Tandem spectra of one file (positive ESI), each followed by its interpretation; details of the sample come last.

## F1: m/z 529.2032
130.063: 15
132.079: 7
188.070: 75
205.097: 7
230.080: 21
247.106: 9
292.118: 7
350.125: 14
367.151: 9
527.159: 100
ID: C23H33N2O12+; most likely C23H32N2O12 as [M+H]+. No structure assigned. RT = 0.5 min

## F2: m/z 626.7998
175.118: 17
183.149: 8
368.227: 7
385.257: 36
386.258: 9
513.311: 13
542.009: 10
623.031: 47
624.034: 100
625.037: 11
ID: No confident match or formula. RT = 2.9 min

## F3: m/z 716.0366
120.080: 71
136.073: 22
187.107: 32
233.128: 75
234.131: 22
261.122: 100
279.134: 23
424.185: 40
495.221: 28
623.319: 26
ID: Low-mass fragments fit 120.080 C8H10N+. Often a marker: 120.080 (phenylalanine immonium); isomers are possible. RT = 4.4 min

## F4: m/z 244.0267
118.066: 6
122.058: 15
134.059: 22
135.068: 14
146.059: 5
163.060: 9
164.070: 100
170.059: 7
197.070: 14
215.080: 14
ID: Mass differences fit SO3 to 164.070. Candidate ion formulas, none certain: C9H10NO5S+, score 0.44. RT = 2.1 min

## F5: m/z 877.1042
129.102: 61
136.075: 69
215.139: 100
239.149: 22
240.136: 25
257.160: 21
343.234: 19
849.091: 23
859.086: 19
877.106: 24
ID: Mass differences fit H2O to 859.086. Low-mass fragments fit 129.102 C6H13N2O+. RT = 4.0 min

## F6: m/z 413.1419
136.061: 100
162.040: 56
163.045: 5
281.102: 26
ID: [M+H]+ of C15H20N6O8, probably N6-Threonylcarbamoyladenosine, CC(O)C(NC(=O)Nc1ncnc2c1ncn2C1OC(CO)C(O)C1O)C(=O)O. Likely class: Purine nucleosides. RT = 2.2 min.
Chance of each structure for C15H20N6O8 [M+H]+: 75% N6-Threonylcarbamoyladenosine, CC(O)C(NC(=O)Nc1ncnc2c1ncn2C1OC(CO)C(O)C1O)C(=O)O | 25% not listed
Peak formulas, by exact mass: m/z 136.061 C5H6N5+ protonated adenine

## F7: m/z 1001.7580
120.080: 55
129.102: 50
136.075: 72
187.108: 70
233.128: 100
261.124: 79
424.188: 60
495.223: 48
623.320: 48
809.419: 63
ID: Low-mass fragments fit 129.102 C6H13N2O+, 120.080 C8H10N+. Often a marker: 120.080 (phenylalanine immonium); isomers are possible. RT = 4.4 min

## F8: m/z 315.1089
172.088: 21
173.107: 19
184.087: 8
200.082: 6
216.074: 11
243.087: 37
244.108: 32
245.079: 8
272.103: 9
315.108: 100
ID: Tentatively Cc1cc2nc3c(=O)[nH]c(=O)nc-3n(CCC(=O)O)c2cc1C (C15H14N4O4, [M+H]+). Likely class: Pteridines and derivatives. RT = 0.7 min.
Chance of each structure for C15H14N4O4 [M+H]+: 56% Cc1cc2nc3c(=O)[nH]c(=O)nc-3n(CCC(=O)O)c2cc1C | 19% Cc1cc2nc3c(=O)[nH]c(=O)nc-3n(CC(O)C=O)c2cc1C | 25% not listed
Peak formulas, by exact mass: m/z 172.088 C12H12O+• | m/z 173.107 C11H13N2+ | m/z 184.087 C13H12O+• | m/z 200.082 C13H12O2+• | m/z 243.087 C12H11N4O2+ | m/z 244.108 C13H14N3O2+ | m/z 272.103 C14H14N3O3+ | m/z 315.108 C15H15N4O4+ (precursor)

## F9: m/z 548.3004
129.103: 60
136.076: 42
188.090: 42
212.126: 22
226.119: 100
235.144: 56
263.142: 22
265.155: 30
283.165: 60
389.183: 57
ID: Low-mass fragments fit 136.076 C8H10NO+, 129.103 C6H13N2O+. Often a marker: 136.076 (tyrosine immonium); isomers are possible. RT = 3.6 min

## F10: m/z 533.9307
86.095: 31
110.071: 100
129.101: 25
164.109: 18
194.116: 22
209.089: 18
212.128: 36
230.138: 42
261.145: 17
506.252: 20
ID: Low-mass fragments fit 86.095 C5H12N+. Often a marker: 86.095 (leucine or isoleucine immonium); isomers are possible. RT = 3.2 min

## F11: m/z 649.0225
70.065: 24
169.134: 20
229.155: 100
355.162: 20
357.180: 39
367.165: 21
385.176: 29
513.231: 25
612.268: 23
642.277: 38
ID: Low-mass fragments fit 169.134 C9H17N2O+, 70.065 C4H8N+. Often a marker: 70.065 (proline immonium); isomers are possible. RT = 4.6 min

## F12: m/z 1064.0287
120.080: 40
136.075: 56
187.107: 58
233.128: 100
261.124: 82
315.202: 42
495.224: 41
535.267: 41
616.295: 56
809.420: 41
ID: Low-mass fragments fit 120.080 C8H10N+. Often a marker: 120.080 (phenylalanine immonium); isomers are possible. RT = 4.4 min

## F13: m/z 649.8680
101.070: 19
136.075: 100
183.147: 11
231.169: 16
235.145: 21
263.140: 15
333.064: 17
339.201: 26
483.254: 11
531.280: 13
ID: Low-mass fragments fit 101.070 C4H9N2O+. RT = 4.3 min

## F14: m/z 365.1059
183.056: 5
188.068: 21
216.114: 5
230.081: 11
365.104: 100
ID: C12H22NaO11+; most likely C12H22O11 as [M+Na]+. No structure assigned. This scan alone may not settle the call. RT = 0.6 min

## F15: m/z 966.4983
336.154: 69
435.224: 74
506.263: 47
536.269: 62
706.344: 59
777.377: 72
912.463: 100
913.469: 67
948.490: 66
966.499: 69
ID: Mass differences fit 3 H2O to 912.463. RT = 3.3 min

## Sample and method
Source given for the study: food metagenome
Instrument: maXis
Study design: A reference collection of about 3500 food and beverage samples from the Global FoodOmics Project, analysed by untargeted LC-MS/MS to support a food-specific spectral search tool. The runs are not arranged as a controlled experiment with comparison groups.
Material: food and beverage
Method: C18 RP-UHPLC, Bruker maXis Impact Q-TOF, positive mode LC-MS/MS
Extract: ethanol
Study: Global Foodomics dataset 3500
